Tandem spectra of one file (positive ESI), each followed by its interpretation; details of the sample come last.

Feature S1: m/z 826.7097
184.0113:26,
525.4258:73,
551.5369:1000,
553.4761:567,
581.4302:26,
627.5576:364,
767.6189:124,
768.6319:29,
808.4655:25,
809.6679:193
The ion is C49H96NO8+. A better scan would help confirm this. tR 3722 s.

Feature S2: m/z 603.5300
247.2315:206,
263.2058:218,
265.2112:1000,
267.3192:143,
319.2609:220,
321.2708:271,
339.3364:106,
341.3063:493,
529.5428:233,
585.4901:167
Best ion formula, uncertain: C39H71O4+. A better scan would help confirm this. Much of the strong signal is not assigned to this ion. tR 3761 s.

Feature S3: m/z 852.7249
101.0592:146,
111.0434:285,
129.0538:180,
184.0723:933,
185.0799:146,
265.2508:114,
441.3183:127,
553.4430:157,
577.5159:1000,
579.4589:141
By mass alone: 111.0434 C6H7O2+, 101.0592 C5H9O2+. No formula scored well. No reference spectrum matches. tR 3702 s.

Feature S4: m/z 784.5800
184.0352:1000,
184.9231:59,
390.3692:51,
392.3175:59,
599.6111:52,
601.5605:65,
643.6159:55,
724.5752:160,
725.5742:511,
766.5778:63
Probably PC 36:3, C44H82NO8P, as [M+H]+. Estimated probability 0.74. tR 3706 s.
Annotated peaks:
- 724.5752 = C43H81O6P+•
- 599.6111 = C42H79O+
- 184.0352 = C4H11NO5P+

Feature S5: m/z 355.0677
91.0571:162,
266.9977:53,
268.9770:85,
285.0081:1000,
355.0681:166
Likely siloxane background ion. Estimated probability 0.95. tR 3735 s.

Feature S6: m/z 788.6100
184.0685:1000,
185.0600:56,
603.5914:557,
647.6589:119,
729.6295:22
The ion is C44H87NO8P+. Much of the strong signal is not assigned to this ion. tR 3720 s.

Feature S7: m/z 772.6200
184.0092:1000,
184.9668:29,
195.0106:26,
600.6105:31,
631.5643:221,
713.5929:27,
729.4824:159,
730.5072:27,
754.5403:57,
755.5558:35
Best ion formula, uncertain: C44H87NO7P+. A better scan would help confirm this. Much of the strong signal is not assigned to this ion. tR 3708 s.

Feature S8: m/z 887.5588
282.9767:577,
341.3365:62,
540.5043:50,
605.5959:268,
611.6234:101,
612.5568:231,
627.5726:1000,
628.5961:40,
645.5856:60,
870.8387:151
Best ion formula, uncertain: C47H84O13P+. A better scan would help confirm this. tR 3751 s.

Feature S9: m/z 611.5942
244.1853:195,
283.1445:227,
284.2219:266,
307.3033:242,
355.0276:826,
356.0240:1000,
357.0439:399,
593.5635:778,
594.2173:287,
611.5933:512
Best ion formula, uncertain: C39H79O4+. A better scan would help confirm this. Much of the strong signal is not assigned to this ion. tR 3750 s.

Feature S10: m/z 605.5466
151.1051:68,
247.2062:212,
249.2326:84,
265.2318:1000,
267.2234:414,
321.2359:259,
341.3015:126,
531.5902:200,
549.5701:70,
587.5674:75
Best ion formula, uncertain: C39H73O4+. A better scan would help confirm this. tR 3743 s.

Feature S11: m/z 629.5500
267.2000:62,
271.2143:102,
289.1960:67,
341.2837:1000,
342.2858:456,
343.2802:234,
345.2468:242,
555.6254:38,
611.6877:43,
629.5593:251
Best ion formula, uncertain: C41H73O4+. This spectrum alone may not be enough to confirm it. tR 3745 s.

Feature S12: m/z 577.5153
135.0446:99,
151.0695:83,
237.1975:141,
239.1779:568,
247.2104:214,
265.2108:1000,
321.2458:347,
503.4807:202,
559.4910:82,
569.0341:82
Best ion formula, uncertain: C37H69O4+. tR 3744 s.

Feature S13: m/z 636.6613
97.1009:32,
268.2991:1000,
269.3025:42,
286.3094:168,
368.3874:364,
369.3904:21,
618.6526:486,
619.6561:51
[M+H]+ of C42H85NO2; a weak lead is N-[(2S,3R)-3-hydroxyoctadecan-2-yl]tetracosanamide, CCCCCCCCCCCCCCCCCCCCCCCC(=O)NC(C)C(O)CCCCCCCCCCCCCCC or something close to it. Estimated probability 0.53. tR 3759 s.
Possible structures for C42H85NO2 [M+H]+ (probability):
- 53% N-[(2S,3R)-3-hydroxyoctadecan-2-yl]tetracosanamide, CCCCCCCCCCCCCCCCCCCCCCCC(=O)NC(C)C(O)CCCCCCCCCCCCCCC
- 5% N-(1-hydroxyoctadecan-2-yl)tetracosanamide, CCCCCCCCCCCCCCCCCCCCCCCC(=O)NC(CO)CCCCCCCCCCCCCCCC
- 42% something else
Annotated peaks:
- 618.6526 = C42H84NO+ (loss of H2O)
- 368.3874 = C24H50NO+
- 286.3094 = C18H40NO+
- 268.2991 = C18H38N+

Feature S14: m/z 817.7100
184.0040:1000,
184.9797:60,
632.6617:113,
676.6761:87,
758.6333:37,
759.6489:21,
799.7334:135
The ion is C47H98N2O6P+. A better scan would help confirm this. tR 3740 s.

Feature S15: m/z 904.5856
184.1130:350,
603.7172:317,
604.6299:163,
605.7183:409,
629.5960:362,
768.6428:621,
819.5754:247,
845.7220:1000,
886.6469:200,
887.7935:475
Best ion formula, uncertain: C47H87NO13P+. Much of the strong signal is not assigned to this ion. tR 3724 s.

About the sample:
Organism or sample type: Homo sapiens
Acquired on: LTQ Orbitrap Velos
Preparation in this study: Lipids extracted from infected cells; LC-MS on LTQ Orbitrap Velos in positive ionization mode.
Run details: material: cells; time: 0 h post-infection; strain: 2B4; dose: MOI 5; method: lipidomics, positive ionization, LTQ Orbitrap Velos; treatment: icSARS-CoV infection
Title: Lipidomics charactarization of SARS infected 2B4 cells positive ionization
Tags: proteomics
